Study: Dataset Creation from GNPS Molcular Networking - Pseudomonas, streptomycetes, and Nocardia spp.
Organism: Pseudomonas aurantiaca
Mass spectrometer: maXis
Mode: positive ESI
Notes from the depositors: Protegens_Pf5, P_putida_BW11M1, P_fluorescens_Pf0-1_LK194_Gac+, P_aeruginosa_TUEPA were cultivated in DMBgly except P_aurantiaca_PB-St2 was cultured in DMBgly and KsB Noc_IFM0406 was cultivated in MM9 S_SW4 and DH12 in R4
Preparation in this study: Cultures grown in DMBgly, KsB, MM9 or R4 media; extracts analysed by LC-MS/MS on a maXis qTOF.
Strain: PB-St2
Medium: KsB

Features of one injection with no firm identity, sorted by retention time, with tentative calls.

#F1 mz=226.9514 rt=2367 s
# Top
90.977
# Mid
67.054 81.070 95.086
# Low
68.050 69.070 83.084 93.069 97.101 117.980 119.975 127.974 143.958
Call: Reads as salt cluster ion (C3HO4F3Na3+).

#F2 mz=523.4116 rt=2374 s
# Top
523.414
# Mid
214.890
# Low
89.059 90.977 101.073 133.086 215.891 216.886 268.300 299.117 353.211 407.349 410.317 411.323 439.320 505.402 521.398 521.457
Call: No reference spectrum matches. No confident formula. Precursor loses H2O to 505.402. Small ions: 133.086 C6H13O3+.

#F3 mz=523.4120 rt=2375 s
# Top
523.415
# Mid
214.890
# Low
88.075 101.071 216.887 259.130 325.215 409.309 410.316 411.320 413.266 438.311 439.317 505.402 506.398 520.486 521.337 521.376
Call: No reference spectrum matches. No confident formula. Precursor loses H2O to 505.402. Small ions: 101.071 C4H9N2O+.

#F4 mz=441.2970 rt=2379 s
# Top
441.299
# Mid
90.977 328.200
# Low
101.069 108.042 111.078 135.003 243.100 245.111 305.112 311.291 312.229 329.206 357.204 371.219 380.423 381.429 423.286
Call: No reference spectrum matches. No confident formula.

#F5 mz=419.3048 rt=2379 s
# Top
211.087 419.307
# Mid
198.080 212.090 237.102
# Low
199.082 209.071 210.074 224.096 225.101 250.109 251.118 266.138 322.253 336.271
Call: Ion formula probably C28H39N2O+.
Fragment ions: 419.307 precursor | 251.118 C16H15N2O+ | 237.102 C15H13N2O+ | 211.087 C13H11N2O+ | 209.071 C13H9N2O+ | 198.080 C12H10N2O+•

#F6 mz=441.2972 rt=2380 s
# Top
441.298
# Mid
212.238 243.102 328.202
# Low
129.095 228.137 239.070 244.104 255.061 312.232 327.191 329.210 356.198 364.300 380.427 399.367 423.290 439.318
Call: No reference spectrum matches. No confident formula.

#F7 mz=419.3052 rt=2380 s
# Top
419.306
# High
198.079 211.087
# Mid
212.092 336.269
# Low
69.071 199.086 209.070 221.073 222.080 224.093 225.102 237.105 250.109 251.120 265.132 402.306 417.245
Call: Ion formula probably C28H39N2O+.
Fragment ions: 419.306 precursor | 336.269 C24H34N+ | 225.102 C14H13N2O+ | 211.087 C13H11N2O+ | 198.079 C12H10N2O+• | 69.071 C5H9+

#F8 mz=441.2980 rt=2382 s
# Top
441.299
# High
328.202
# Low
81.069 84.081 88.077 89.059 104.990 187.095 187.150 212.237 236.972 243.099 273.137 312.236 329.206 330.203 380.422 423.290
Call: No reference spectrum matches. No confident formula. Small ions: 84.081 C5H10N+.

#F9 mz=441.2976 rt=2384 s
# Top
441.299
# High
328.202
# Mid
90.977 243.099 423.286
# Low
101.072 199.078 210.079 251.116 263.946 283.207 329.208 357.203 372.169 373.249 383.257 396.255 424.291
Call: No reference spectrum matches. No confident formula.

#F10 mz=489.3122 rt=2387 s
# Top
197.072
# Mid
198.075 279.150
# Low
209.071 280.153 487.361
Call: Ion formula probably C31H41N2O3+.
Fragment ions: 279.150 C18H19N2O+ | 209.071 C13H9N2O+ | 197.072 C12H9N2O+

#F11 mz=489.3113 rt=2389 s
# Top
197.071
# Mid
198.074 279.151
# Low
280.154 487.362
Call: Ion formula probably C31H41N2O3+.
Fragment ions: 279.151 C18H19N2O+ | 197.071 C12H9N2O+

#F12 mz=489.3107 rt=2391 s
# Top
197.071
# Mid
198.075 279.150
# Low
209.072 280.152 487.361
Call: Ion formula probably C31H41N2O3+.
Fragment ions: 279.150 C18H19N2O+ | 197.071 C12H9N2O+

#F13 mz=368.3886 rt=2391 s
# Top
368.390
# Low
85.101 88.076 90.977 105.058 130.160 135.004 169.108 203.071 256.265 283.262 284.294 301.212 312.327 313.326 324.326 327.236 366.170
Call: Ion formula probably C24H50NO+.

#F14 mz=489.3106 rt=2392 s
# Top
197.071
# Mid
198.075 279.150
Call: Ion formula probably C31H41N2O3+.
Fragment ions: 279.150 C18H19N2O+ | 197.071 C12H9N2O+

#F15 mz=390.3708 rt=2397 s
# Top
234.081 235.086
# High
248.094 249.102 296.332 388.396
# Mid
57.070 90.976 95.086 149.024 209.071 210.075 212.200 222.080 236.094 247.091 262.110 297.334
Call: Ion formula probably C24H49NNaO+. Another ion of the same compound would help confirm this. Some main peaks are unassigned, so the spectrum may be mixed.
